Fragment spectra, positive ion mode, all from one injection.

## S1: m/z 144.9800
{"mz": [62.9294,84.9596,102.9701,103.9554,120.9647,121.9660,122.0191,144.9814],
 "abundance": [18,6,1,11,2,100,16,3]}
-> Likely inorganic or metal-containing ion. Confidence 0.80. RT 6.8 min.

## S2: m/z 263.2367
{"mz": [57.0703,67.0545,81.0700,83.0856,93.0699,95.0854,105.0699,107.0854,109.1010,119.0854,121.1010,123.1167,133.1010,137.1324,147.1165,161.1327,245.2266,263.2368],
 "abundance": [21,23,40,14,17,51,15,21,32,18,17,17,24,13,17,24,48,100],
 "assignment": ["C4H9+","C5H7+","C6H9+","C6H11+","C7H9+","C7H11+","C8H9+","C8H11+","C8H13+","C9H11+","C9H13+","C9H15+","C10H13+","C10H17+","C11H15+","C12H17+","C18H29+ (loss of H2O)","C18H31O+ precursor"]}
-> Ion formula C18H31O+; adduct and structure open. Likely class: Fatty Acyls. Confidence 1.00. RT 6.9 min.

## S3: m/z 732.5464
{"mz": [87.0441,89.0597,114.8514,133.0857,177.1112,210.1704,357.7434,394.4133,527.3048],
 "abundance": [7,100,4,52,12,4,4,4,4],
 "assignment": ["C4H7O2+","C4H9O2+","","C6H13O3+","C8H17O4+","","","",""]}
-> Tentatively CCCCCCCCCCCCOCCOCCOCCOCCOCCOCCOCCOCCOCCOCCOCCOCCO or a related isomer (C36H74O13, [M+NH4]+). Likely class: Organooxygen compounds. Confidence 0.59. RT 6.9 min.
Possible structures for C36H74O13 [M+NH4]+ (probability): CCCCCCCCCCCCOCCOCCOCCOCCOCCOCCOCCOCCOCCOCCOCCOCCO 59% | CCCCCCCCCCCCC(O)COCCOCCOCCOCCOCCOCCOCCOCCOCCOCCOCCO 3% | none of these 38%

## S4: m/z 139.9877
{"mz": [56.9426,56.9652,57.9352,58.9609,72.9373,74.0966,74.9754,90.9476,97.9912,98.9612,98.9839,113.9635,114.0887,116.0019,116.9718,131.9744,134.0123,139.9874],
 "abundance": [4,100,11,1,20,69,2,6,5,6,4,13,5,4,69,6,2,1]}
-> Likely inorganic or metal-containing ion. Confidence 0.80. RT 6.6 min.

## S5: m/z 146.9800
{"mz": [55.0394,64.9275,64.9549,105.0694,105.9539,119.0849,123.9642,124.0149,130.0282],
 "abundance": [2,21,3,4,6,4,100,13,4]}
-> Likely inorganic or metal-containing ion. This scan alone may not settle the call. Confidence 0.75. RT 6.5 min.

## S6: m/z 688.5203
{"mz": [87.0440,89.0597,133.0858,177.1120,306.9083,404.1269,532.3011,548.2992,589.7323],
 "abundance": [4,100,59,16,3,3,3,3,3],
 "assignment": ["C4H7O2+","C4H9O2+","C6H13O3+","C8H17O4+","","","","",""]}
-> Ion C34H74NO12+, likely [M+NH4]+ of C34H70O12; structure open. Likely class: Organooxygen compounds. Confidence 0.87. RT 6.9 min.
Possible structures for C34H70O12 [M+NH4]+ (probability): CCCCCCCCCCCCOCCOCCOCCOCCOCCOCCOCCOCCOCCOCCOCCO 36% | CCCCCCCCCCC(C)OCCOCCOCCOCCOCCOCCOCCOCCOCCOCCOCCO (in silico) 4% | none of these 60%

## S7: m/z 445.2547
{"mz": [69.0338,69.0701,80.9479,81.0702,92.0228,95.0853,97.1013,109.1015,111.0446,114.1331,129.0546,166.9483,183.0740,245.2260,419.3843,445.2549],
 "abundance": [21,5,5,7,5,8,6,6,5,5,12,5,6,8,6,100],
 "assignment": ["C4H5O+","C5H9+","","C6H9+","","C7H11+","C7H13+","C8H13+","C6H7O2+","","C6H9O3+","","","C18H29+","","C24H38NaO6+ precursor"]}
-> Tentative composition C24H38NaO6+. This scan alone may not settle the call. Confidence 0.77. RT 6.5 min.

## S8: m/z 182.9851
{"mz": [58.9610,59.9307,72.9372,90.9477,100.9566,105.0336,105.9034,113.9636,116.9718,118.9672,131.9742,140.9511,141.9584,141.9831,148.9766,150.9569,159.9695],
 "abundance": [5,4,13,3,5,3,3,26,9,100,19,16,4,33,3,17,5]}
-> Likely inorganic or metal-containing ion. Confidence 0.80. RT 6.7 min.

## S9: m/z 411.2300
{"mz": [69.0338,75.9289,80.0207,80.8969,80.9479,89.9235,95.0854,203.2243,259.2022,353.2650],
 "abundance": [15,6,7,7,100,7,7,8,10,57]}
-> Fragments with one fitting formula: 95.0854 C7H11+, 69.0338 C4H5O+. RT 6.9 min.

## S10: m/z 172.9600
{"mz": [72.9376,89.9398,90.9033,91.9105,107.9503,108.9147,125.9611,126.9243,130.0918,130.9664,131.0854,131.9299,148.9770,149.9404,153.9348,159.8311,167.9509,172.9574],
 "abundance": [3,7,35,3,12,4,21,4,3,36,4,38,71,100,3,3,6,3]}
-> Likely inorganic or metal-containing ion. Confidence 0.80. RT 7.0 min.

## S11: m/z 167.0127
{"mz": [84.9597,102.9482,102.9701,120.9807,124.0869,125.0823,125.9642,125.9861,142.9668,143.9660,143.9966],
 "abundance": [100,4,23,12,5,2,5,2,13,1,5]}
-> Likely inorganic or metal-containing ion. Confidence 0.80. RT 6.8 min.

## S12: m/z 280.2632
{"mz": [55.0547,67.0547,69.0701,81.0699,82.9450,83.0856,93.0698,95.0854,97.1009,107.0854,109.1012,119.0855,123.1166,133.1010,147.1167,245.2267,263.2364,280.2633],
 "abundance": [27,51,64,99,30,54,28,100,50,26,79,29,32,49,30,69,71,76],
 "assignment": ["C4H7+","C5H7+","C5H9+","C6H9+","","C6H11+","C7H9+","C7H11+","C7H13+","C8H11+","C8H13+","C9H11+","C9H15+","C10H13+","C11H15+","C18H29+ (loss of H2O + NH3)","C18H31O+ (loss of NH3)","C18H34NO+ precursor"]}
-> Ion formula C18H34NO+; adduct and structure open. Likely class: Fatty Acyls. Confidence 1.00. RT 6.5 min.

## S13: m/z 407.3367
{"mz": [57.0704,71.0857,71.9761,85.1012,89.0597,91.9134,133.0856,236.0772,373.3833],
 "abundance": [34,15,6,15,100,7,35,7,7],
 "assignment": ["C4H9+","C5H11+","","C6H13+","","","","",""]}
-> [M+H]+ of C22H46O6; probably Laureth-5, CCCCCCCCCCCCOCCOCCOCCOCCOCCO or a near isomer. Likely class: Organooxygen compounds. Confidence 0.88. RT 7.1 min.
Possible structures for C22H46O6 [M+H]+ (probability): Laureth-5, CCCCCCCCCCCCOCCOCCOCCOCCOCCO 88% | none of these 12%

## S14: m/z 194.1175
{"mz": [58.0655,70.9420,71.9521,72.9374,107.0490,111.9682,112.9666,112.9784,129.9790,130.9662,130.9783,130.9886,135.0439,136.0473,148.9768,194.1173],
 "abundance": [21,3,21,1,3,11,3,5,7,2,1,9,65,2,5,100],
 "assignment": ["C3H8N+","","","","C7H7O+ (loss of C4H9NO)","","","","","","","","C8H7O2+ (loss of C3H9N)","","","C11H16NO2+ precursor"]}
-> Ion C11H16NO2+, likely [M]+ of C11H16NO2; structure open. Confidence 0.81. RT 6.7 min.
Possible structures for C11H16NO2 [M]+ (probability): (4-carboxyphenyl)methyl-trimethylazanium, C[N+](C)(C)Cc1ccc(C(=O)O)cc1 48% | (3-carboxyphenyl)methyl-trimethylazanium, C[N+](C)(C)Cc1cccc(C(=O)O)c1 3% | none of these 49%

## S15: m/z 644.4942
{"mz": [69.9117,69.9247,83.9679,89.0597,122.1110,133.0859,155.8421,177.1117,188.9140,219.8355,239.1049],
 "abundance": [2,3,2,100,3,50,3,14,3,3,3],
 "assignment": ["","","","C4H9O2+","","C6H13O3+","","C8H17O4+","","",""]}
-> Ion C32H70NO11+, likely [M+NH4]+ of C32H66O11; structure open. Likely class: Organooxygen compounds. Confidence 0.87. RT 6.9 min.
Possible structures for C32H66O11 [M+NH4]+ (probability): CCCCCCCCCCCCOCCOCCOCCOCCOCCOCCOCCOCCOCCOCCO 37% | CC(C)CC(C)CC(CC(C)C)OCCOCCOCCOCCOCCOCCOCCOCCOCCOCCO 6% | CCCCCCCCCCC(C)OCCOCCOCCOCCOCCOCCOCCOCCOCCOCCO (in silico) 4% | none of these 53%

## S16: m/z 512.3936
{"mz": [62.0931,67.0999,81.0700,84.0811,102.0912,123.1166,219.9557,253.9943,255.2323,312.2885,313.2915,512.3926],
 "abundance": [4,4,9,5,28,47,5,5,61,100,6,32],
 "assignment": ["","","C6H9+","C5H10N+","C5H12NO+","C9H15+","","","C16H31O2+","C19H38NO2+","","C29H54NO6+ precursor"]}
-> Ion C29H54NO6+, likely [M+H]+ of C29H53NO6; structure open. Confidence 0.77. RT 6.6 min.
Possible structures for C29H53NO6 [M+H]+ (probability): CCCCCCCCCCCCCC(=O)OCCN1C(C)(C)CC(OC(=O)CCC(=O)O)CC1(C)C (in silico) 17% | none of these 83%

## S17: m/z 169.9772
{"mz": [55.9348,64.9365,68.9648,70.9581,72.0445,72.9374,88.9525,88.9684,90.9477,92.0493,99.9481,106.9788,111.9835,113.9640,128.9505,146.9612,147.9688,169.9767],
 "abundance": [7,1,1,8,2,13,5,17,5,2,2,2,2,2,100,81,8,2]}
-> Likely inorganic or metal-containing ion. Confidence 0.80. RT 6.5 min.

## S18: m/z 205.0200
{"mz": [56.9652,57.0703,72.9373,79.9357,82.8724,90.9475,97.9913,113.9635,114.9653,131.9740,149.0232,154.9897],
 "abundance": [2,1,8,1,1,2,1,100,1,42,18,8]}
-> Likely inorganic or metal-containing ion. Confidence 0.80. RT 6.8 min.

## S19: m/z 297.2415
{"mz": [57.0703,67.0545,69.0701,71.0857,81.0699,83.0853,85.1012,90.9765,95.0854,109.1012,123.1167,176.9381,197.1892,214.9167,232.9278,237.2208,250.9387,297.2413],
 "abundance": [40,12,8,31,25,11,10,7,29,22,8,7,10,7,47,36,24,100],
 "assignment": ["C4H9+","C5H7+","C5H9+","C5H11+","C6H9+","C6H11+","C6H13+","","C7H11+","C8H13+","C9H15+","","C13H25O+","","","C16H29O+ (loss of C2H4O2)","","C18H33O3+ precursor"]}
-> Ion formula C18H33O3+; adduct and structure open. Confidence 1.00. RT 6.8 min.

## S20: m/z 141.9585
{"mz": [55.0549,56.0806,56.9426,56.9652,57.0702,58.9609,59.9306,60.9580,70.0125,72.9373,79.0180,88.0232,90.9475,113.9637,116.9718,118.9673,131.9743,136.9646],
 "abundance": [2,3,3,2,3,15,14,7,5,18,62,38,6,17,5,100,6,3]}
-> Likely inorganic or metal-containing ion. Confidence 0.80. RT 6.6 min.

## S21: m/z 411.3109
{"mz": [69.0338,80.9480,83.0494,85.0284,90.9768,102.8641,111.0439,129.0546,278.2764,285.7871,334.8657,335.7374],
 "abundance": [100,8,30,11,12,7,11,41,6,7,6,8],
 "assignment": ["C4H5O+","","C5H7O+","C4H5O2+","","","C6H7O2+","C6H9O3+","","","",""]}
-> Tentative composition C24H43O5+. Confidence 0.80. RT 7.1 min.
Possible structures (probability): CCCCCCCCC=CCCCCCCCC(=O)OC1COC2C(O)COC12 as [M+H]+ 42% | Sorbitan monooleate, CCCCCCCCC=CCCCCCCCC(=O)OCC(O)C1OCC(O)C1O as [M+H-H2O]+ 12% | none of these 46%

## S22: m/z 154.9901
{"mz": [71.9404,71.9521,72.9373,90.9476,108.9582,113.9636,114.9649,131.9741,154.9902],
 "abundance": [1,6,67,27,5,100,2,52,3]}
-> Likely inorganic or metal-containing ion. Confidence 0.80. RT 6.6 min.

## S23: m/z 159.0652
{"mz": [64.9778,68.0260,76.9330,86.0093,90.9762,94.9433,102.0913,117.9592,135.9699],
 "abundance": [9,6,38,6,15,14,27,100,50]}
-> Likely inorganic or metal-containing ion. Confidence 0.80. RT 6.6 min.

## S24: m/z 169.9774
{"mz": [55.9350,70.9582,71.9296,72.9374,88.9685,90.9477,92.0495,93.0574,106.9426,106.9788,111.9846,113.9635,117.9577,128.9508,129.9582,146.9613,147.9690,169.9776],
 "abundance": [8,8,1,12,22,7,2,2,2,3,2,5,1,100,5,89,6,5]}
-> Likely inorganic or metal-containing ion. Confidence 0.80. RT 7.0 min.

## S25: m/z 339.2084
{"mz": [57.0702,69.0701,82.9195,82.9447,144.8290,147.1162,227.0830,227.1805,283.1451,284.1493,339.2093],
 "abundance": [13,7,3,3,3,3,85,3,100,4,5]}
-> Losses from the precursor: C4H8 to 283.1451. Fragments with one fitting formula: 69.0701 C5H9+, 57.0702 C4H9+. Candidate ion formulas, none certain: C19H32O3P+ (score 0.19, explains 75%); C20H32ClO2+ (score 0.11, explains 75%). RT 6.8 min.

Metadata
Mass spectrometer: Q Exactive
Study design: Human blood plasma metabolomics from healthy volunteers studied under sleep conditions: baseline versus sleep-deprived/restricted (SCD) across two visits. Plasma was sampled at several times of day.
Run type: blank
Method: C18 positive mode Q Exactive
Project: ONR Primary - Human-Plasma
Keywords: GNPS, metabolomics, sleep, humans
MassIVE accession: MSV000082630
